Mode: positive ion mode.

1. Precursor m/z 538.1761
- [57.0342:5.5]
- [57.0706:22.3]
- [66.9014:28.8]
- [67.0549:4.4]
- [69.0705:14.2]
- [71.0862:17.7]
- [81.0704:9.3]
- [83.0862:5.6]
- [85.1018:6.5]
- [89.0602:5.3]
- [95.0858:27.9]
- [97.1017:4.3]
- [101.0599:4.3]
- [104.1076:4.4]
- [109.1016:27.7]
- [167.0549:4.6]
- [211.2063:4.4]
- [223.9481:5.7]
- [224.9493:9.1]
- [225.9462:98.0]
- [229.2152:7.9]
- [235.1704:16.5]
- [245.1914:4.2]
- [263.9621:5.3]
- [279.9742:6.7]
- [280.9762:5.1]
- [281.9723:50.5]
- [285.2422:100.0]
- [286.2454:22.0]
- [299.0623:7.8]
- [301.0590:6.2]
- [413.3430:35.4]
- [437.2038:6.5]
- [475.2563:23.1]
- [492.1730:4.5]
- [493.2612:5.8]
By mass alone: 109.1016 C8H13+, 95.0858 C7H11+, 89.0602 C4H9O2+, 85.1018 C6H13+, 83.0862 C6H11+, 81.0704 C6H9+, 71.0862 C5H11+, 69.0705 C5H9+, 57.0706 C4H9+, 57.0342 C3H5O+. Retention 16.0 min.

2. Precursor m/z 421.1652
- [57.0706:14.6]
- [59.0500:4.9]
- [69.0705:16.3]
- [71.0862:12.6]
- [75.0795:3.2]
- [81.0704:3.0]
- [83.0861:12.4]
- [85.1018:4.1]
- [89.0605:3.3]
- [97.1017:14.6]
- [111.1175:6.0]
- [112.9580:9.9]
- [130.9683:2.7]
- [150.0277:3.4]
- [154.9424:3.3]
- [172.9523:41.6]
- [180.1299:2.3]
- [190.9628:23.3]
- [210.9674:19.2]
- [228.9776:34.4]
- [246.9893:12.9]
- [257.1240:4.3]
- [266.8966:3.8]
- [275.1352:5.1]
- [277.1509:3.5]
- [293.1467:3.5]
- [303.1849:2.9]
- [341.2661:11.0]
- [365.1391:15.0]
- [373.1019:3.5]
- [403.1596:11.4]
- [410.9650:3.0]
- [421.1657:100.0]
Ranked ion formulas (unconfirmed): C20H30NaO6S+ (score 0.08, explains 69%). By mass alone: 111.1175 C8H15+, 97.1017 C7H13+, 89.0605 C4H9O2+, 85.1018 C6H13+, 83.0861 C6H11+, 81.0704 C6H9+, 71.0862 C5H11+, 69.0705 C5H9+, 57.0706 C4H9+. Retention 16.3 min.

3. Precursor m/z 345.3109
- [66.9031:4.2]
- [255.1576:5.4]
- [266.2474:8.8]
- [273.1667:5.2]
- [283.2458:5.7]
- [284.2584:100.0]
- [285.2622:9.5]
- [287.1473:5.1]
Ranked ion formulas (unconfirmed): C19H41N2O3+ (score 0.35, explains 50%). Retention 16.3 min.

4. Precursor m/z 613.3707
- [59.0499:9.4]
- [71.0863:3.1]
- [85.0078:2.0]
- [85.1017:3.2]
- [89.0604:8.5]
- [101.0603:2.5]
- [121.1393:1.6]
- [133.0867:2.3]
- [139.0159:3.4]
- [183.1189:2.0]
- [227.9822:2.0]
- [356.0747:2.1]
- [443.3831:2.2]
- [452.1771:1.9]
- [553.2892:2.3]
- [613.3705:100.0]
Best ion formula, uncertain: C34H54NaO8+. Retention 16.4 min.
Fragment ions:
613.3705 C34H54NaO8+ (precursor)
101.0603 C5H9O2+
85.1017 C6H13+
71.0863 C5H11+
59.0499 C3H7O+

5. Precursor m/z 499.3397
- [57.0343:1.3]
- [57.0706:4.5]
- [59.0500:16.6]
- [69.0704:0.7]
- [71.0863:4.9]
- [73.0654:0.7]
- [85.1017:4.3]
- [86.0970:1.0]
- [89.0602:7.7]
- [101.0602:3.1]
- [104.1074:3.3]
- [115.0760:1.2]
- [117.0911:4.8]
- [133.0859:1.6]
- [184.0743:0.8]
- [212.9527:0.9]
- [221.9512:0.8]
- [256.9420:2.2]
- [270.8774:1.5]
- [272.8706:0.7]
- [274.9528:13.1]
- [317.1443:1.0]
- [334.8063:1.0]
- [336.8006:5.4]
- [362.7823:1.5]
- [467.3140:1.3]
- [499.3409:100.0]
By mass alone: 133.0859 C6H13O3+, 117.0911 C6H13O2+, 115.0760 C6H11O2+, 104.1074 C5H14NO+, 101.0602 C5H9O2+, 89.0602 C4H9O2+, 86.0970 C5H12N+, 85.1017 C6H13+, 57.0706 C4H9+. Retention 16.6 min.

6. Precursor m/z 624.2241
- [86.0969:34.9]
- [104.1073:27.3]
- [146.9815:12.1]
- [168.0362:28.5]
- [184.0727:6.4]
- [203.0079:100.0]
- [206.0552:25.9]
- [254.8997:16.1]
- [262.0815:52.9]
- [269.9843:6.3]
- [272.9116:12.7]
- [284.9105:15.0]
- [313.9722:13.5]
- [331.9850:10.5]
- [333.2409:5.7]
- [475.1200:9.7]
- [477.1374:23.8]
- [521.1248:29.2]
By mass alone: 104.1073 C5H14NO+, 86.0969 C5H12N+. Retention 16.7 min.

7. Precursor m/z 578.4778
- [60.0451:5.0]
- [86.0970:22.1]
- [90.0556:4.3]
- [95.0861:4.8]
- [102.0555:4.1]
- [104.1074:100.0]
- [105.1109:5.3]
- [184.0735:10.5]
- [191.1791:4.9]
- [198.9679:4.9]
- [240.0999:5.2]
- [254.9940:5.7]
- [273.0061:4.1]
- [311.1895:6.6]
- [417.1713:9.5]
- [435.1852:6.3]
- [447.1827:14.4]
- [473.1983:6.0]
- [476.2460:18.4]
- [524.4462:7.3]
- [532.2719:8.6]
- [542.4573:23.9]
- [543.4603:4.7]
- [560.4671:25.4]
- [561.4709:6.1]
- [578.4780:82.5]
Best ion formula, uncertain: C35H64NO5+. Retention 16.7 min.
Candidates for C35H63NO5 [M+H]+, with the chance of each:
35-Amino-30,31,32,33,34-bacteriohopanepentol, CC(C(O)C(O)C(O)C(O)C(O)CN)C1CCC2(C)C1CCC1(C)C2CCC2C3(C)CCCC(C)(C)C3CCC21C, p=7%
CC1(C)CCCC2(C)C1CCC1(C)C2CCC2C3(C)CCC(C(CO)CC(O)C(O)C(O)C(O)CN)C3CCC21C, p=4%
not listed, p=89%
Fragment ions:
578.4780 C35H64NO5+ (precursor)
560.4671 C35H62NO4+
542.4573 C35H60NO3+
524.4462 C35H58NO2+
191.1791 C14H23+
184.0735 C9H12O4+•
104.1074 C5H14NO+
102.0555 C4H8NO2+
95.0861 C7H11+
90.0556 C3H8NO2+
86.0970 C5H12N+
60.0451 C2H6NO+

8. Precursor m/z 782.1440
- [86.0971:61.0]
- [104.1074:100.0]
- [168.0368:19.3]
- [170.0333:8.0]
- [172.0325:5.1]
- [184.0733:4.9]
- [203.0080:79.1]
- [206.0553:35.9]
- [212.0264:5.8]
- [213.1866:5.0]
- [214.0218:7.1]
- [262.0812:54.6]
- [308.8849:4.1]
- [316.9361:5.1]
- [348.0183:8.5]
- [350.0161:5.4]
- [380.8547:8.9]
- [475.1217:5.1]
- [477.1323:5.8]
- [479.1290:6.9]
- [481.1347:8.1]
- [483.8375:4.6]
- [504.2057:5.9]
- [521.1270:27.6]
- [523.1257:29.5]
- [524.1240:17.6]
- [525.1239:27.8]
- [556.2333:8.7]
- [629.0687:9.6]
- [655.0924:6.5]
By mass alone: 104.1074 C5H14NO+, 86.0971 C5H12N+. Retention 16.7 min.

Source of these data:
Sample origin: Bathymodiolus azoricus
Instrument: Q Exactive
Preparation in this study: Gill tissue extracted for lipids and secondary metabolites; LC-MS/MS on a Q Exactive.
Material: gill tissue
Study: Bathymodiolus comp
MassIVE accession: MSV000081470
